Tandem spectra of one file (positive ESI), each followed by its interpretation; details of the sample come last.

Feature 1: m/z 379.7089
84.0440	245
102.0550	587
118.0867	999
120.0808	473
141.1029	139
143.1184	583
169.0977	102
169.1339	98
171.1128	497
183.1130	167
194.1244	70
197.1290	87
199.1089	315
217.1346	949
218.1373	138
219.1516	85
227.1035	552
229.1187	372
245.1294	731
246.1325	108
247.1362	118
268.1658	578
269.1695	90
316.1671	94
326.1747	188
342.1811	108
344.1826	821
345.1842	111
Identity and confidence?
Low-mass fragments fit 143.1184 C7H15N2O+, 120.0808 C8H10N+, 118.0867 C5H12NO2+, 102.0550 C4H8NO2+, 84.0440 C4H6NO+. Possible markers: 120.0808 (phenylalanine immonium), 84.0440 (glutamate or glutamine fragment). No formula scored well. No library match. Retention 2.7 min.

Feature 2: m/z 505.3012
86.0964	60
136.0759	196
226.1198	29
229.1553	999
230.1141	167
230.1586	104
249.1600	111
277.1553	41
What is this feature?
Likely formula C26H40N4O6 ([M+H]+, ion C26H41N4O6+). (p = 0.89). Retention 2.6 min.

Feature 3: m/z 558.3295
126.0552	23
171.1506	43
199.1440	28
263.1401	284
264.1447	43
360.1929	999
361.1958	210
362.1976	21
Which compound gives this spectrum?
Likely CC(C)C(N)C(=O)NC(C(=O)N1CCCC1C(=O)N1CCCC1C(=O)NC(Cc1ccccc1)C(=O)O)C(C)C or a close isomer (C29H43N5O6, [M+H]+). Likely class: Polypeptides. (p = 0.79). Retention 2.7 min.
Candidates for C29H43N5O6 [M+H]+, with the chance of each: CC(C)C(N)C(=O)NC(C(=O)N1CCCC1C(=O)N1CCCC1C(=O)NC(Cc1ccccc1)C(=O)O)C(C)C (79%) | not listed (21%)

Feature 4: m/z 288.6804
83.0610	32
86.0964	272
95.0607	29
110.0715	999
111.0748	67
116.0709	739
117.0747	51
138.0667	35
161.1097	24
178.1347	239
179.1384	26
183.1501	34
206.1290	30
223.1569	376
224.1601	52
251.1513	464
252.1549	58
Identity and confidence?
Low-mass fragments fit 86.0964 C5H12N+. Possible markers: 86.0964 (leucine or isoleucine immonium). No formula scored well. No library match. Retention 2.5 min.

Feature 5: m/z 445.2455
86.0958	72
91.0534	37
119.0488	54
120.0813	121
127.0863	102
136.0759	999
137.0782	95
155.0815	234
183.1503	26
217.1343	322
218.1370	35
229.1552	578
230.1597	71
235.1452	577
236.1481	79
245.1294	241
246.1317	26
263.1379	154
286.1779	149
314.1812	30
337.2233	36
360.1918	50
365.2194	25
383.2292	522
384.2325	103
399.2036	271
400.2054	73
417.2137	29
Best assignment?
Precursor loses C2H6O to 399.2036. Low-mass fragments fit 120.0813 C8H10N+, 86.0958 C5H12N+. Ranked ion formulas (unconfirmed): C23H33N4O5+, score 0.08. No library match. Retention 2.8 min.

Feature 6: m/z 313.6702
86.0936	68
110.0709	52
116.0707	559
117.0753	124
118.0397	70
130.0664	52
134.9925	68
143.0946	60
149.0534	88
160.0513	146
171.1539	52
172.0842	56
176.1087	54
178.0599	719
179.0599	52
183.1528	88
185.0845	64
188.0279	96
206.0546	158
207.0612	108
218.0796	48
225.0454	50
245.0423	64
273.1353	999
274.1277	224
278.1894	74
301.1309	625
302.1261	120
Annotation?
Low-mass fragments fit 110.0709 C5H8N3+. No formula scored well. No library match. Retention 3.1 min.

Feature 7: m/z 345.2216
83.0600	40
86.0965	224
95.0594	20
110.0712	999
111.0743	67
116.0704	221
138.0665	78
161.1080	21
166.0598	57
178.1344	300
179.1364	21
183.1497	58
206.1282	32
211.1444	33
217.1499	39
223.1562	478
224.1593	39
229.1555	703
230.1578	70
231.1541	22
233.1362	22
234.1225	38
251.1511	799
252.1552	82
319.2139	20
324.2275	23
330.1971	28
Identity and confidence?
Probably not a sample metabolite as such: magnesium adduct ion, MgC13H34N2O5Na+. (p = 0.51). Retention 2.7 min.

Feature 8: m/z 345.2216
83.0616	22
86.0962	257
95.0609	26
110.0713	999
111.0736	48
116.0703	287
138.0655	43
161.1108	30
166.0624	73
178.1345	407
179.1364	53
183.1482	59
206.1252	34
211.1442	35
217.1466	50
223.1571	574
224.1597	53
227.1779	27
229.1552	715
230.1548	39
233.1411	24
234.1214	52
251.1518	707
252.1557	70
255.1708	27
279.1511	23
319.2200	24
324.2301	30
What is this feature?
Low-mass fragments fit 116.0703 C5H10NO2+, 86.0962 C5H12N+. Possible markers: 86.0962 (leucine or isoleucine immonium). No formula scored well. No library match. Retention 2.7 min.

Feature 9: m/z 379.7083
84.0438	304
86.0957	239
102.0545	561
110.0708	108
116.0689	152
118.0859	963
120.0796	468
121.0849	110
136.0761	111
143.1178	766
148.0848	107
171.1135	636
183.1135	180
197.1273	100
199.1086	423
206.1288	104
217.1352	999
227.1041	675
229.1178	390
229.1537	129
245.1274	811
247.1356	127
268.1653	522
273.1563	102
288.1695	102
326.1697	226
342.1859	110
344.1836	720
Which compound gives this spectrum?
Low-mass fragments fit 118.0859 C5H12NO2+, 110.0708 C5H8N3+, 102.0545 C4H8NO2+, 86.0957 C5H12N+, 84.0438 C4H6NO+. Possible markers: 86.0957 (leucine or isoleucine immonium), 84.0438 (glutamate or glutamine fragment). No formula scored well. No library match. Retention 2.7 min.

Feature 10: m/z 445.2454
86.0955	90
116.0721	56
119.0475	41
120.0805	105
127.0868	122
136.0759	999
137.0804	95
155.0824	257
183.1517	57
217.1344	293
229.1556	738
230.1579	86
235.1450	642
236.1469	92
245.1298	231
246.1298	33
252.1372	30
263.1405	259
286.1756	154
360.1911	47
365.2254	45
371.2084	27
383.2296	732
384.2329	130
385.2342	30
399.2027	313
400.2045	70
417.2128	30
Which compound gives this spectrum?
Precursor loses C2H6O to 399.2027. Low-mass fragments fit 120.0805 C8H10N+, 86.0955 C5H12N+. Ranked ion formulas (unconfirmed): C23H33N4O5+, score 0.14. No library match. Retention 2.8 min.

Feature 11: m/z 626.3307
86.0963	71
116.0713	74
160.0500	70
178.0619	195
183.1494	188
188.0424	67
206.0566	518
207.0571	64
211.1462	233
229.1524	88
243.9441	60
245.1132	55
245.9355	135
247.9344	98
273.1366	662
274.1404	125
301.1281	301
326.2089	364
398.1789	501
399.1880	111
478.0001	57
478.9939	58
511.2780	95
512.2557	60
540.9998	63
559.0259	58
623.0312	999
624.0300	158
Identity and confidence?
Likely formula C31H43N7O7 ([M+H]+, ion C31H44N7O7+). Likely class: Carboxylic acids and derivatives. A better scan would help confirm this. (p = 0.90). Retention 3.2 min.

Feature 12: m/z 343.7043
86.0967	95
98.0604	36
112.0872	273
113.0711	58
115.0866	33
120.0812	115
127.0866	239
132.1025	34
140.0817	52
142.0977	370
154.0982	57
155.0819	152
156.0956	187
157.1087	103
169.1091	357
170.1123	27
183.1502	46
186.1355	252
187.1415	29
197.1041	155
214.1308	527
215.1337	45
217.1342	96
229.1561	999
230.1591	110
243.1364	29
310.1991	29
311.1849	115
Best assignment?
Low-mass fragments fit 140.0817 C6H10N3O+, 120.0812 C8H10N+, 113.0711 C5H9N2O+, 86.0967 C5H12N+. No formula scored well. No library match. Retention 2.6 min.

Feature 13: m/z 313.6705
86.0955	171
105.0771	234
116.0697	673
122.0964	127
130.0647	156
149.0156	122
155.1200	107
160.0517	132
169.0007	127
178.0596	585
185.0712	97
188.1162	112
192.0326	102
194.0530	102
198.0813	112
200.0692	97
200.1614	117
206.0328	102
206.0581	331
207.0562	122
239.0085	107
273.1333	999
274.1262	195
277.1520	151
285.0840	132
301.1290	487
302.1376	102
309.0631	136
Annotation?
Low-mass fragments fit 86.0955 C5H12N+. Possible markers: 86.0955 (leucine or isoleucine immonium). No formula scored well. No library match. Retention 3.2 min.

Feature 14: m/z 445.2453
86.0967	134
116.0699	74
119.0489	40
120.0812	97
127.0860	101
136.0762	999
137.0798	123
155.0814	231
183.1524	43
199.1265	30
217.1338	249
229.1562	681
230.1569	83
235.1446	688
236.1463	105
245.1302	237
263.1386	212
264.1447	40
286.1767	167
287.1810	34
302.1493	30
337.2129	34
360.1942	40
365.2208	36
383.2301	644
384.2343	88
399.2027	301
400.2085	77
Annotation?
Precursor loses C2H6O to 399.2027. Low-mass fragments fit 136.0762 C8H10NO+, 120.0812 C8H10N+, 116.0699 C5H10NO2+, 86.0967 C5H12N+. Possible markers: 136.0762 (tyrosine immonium). Ranked ion formulas (unconfirmed): C23H33N4O5+, score 0.10. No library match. Retention 2.8 min.

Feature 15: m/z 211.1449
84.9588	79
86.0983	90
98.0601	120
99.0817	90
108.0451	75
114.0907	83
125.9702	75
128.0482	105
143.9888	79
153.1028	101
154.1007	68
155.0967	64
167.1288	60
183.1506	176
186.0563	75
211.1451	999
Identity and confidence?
Precursor loses CO to 183.1506. Tentatively Cyclo(proline-leucine), CC(C)CC1NC(=O)C2CCCN2C1=O or a related isomer (C11H18N2O2, [M+H]+). Retention 3.1 min.

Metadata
Sample origin: Escherichia coli
Mass spectrometer: maXis 4G
Study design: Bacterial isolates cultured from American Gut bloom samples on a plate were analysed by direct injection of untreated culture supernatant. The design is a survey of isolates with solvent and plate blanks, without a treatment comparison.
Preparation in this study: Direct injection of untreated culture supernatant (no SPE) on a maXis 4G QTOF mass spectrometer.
Extract: untreated, no SPE
Method: direct injection, maXis 4G
Setting: American Gut bloom isolates
Material: culture supernatant
Dataset: AMG Bloom Attack untreated supernatant
